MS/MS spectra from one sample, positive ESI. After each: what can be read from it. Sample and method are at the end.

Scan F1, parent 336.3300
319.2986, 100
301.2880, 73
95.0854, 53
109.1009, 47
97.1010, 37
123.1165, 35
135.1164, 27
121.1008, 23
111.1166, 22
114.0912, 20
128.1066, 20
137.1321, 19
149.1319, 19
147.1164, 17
Fragments with one fitting formula: 135.1164 C10H15+, 123.1165 C9H15+, 121.1008 C9H13+, 111.1166 C8H15+, 109.1009 C8H13+, 97.1010 C7H13+, 95.0854 C7H11+. tR 2155 s.

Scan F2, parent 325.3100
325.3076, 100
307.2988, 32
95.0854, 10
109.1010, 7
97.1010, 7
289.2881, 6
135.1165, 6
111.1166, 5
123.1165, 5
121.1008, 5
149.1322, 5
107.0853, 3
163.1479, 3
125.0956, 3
Ion C21H41O2+, likely [M+H]+ of C21H40O2; structure open. Class: Fatty Acyls. tR 2160 s.
Peak assignments: 95.0854 = C7H11+ | 97.1010 = C7H13+ | 107.0853 = C8H11+ | 109.1010 = C8H13+ | 111.1166 = C8H15+ | 121.1008 = C9H13+ | 123.1165 = C9H15+ | 125.0956 = C8H13O+ | 135.1165 = C10H15+ | 149.1322 = C11H17+ | 163.1479 = C12H19+ | 289.2881 = C21H37+ | 307.2988 = C21H39O+ | 325.3076 = C21H41O2+ precursor

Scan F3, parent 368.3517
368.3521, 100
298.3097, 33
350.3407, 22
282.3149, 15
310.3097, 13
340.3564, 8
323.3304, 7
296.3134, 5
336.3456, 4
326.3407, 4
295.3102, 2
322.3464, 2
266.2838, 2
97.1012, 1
Ion formula probably C23H46NO2+. A better scan would help confirm this. tR 2162 s.
Peak assignments: 97.1012 = C7H13+ | 266.2838 = C18H36N+ | 282.3149 = C19H40N+ | 298.3097 = C19H40NO+ | 310.3097 = C20H40NO+ | 322.3464 = C22H44N+ | 323.3304 = C22H43O+ | 326.3407 = C21H44NO+ | 340.3564 = C22H46NO+ | 350.3407 = C23H44NO+ | 368.3521 = C23H46NO2+ precursor

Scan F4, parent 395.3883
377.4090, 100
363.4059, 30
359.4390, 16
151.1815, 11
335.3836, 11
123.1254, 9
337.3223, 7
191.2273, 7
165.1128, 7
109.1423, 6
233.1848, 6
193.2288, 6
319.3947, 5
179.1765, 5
The ion is C26H51O2+. A better scan would help confirm this. Some main peaks are unassigned, so the spectrum may be mixed. tR 2175 s.

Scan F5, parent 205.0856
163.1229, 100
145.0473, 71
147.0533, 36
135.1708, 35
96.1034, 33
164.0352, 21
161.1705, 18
The ion is C12H13O3+. A better scan would help confirm this. Some main peaks are unassigned, so the spectrum may be mixed. tR 2179 s.

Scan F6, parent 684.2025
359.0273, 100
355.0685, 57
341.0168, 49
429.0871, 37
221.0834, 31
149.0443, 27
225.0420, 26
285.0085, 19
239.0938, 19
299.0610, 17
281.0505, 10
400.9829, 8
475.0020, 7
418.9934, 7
Likely siloxane background ion. tR 2187 s.

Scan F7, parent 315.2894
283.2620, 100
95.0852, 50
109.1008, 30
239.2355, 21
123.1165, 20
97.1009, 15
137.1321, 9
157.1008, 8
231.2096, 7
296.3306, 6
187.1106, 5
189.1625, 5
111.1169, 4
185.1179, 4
Tentatively 2-methoxyethyl hexadecanoate, CCCCCCCCCCCCCCCC(=O)OCCOC or a related isomer (C19H38O3, [M+H]+). tR 2195 s.
Peak assignments: 95.0852 = C7H11+ | 97.1009 = C7H13+ | 109.1008 = C8H13+ | 111.1169 = C8H15+ | 123.1165 = C9H15+ | 137.1321 = C10H17+ | 231.2096 = C17H27+ | 239.2355 = C16H31O+ | 283.2620 = C18H35O2+
Chance of each structure for C19H38O3 [M+H]+: 2-methoxyethyl hexadecanoate, CCCCCCCCCCCCCCCC(=O)OCCOC, p=18% | other, p=82%

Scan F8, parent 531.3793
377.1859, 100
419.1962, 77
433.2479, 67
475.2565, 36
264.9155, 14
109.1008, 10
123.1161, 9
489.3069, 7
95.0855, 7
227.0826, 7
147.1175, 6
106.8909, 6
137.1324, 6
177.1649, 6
Fragments with one fitting formula: 147.1175 C11H15+, 137.1324 C10H17+, 109.1008 C8H13+, 95.0855 C7H11+. tR 2201 s.

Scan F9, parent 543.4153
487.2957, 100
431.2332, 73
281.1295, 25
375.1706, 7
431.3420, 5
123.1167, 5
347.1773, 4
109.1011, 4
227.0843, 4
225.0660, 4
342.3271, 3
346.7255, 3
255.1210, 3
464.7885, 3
Ion formula probably C33H55N2O4+. A better scan would help confirm this. Some main peaks are unassigned, so the spectrum may be mixed. tR 2204 s.

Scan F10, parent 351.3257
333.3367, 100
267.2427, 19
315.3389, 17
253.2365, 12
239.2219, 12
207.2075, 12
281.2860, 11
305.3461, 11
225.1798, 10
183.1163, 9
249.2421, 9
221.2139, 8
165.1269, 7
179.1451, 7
The ion is C23H43O2+. A better scan would help confirm this. Some main peaks are unassigned, so the spectrum may be mixed. tR 2211 s.

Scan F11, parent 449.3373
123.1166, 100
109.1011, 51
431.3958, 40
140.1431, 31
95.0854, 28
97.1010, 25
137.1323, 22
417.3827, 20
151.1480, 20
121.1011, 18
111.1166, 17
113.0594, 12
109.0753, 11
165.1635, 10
Fragments with one fitting formula: 165.1635 C12H21+, 151.1480 C11H19+, 140.1431 C9H18N+, 137.1323 C10H17+, 123.1166 C9H15+, 121.1011 C9H13+, 111.1166 C8H15+, 109.1011 C8H13+, 97.1010 C7H13+, 95.0854 C7H11+. tR 2219 s.

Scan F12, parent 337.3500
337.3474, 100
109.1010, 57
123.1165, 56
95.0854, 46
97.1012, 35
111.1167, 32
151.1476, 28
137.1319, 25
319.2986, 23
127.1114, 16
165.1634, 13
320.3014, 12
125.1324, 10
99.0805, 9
Fragments with one fitting formula: 125.1324 C9H17+, 123.1165 C9H15+, 111.1167 C8H15+, 109.1010 C8H13+, 97.1012 C7H13+, 95.0854 C7H11+. tR 2223 s.

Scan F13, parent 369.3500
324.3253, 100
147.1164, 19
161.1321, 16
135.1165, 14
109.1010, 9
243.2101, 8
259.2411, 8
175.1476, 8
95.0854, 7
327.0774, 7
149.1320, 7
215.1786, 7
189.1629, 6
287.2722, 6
The ion is C27H45+. tR 2227 s.

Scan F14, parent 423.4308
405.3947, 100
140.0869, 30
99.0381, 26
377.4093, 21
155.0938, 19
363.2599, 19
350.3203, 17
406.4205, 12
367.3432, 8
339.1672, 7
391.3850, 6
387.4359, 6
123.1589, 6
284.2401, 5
Ion formula probably C27H55N2O+. A better scan would help confirm this. tR 2232 s.

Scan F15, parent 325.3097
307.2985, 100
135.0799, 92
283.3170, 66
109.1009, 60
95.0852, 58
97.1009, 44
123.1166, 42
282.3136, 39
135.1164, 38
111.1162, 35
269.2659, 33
A weak lead: FA 21:1, C21H40O2, [M+H]+. tR 2237 s.
Peak assignments: 95.0852 = C7H11+ | 97.1009 = C7H13+ | 109.1009 = C8H13+ | 111.1162 = C8H15+ | 123.1166 = C9H15+ | 135.1164 = C10H15+ | 307.2985 = C21H39O+

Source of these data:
Species: Homo sapiens
Mass spectrometer: LTQ Orbitrap Velos
Material: primary lung fibroblasts
Time: 0 h
Treatment: icMERS-CoV infection
Method: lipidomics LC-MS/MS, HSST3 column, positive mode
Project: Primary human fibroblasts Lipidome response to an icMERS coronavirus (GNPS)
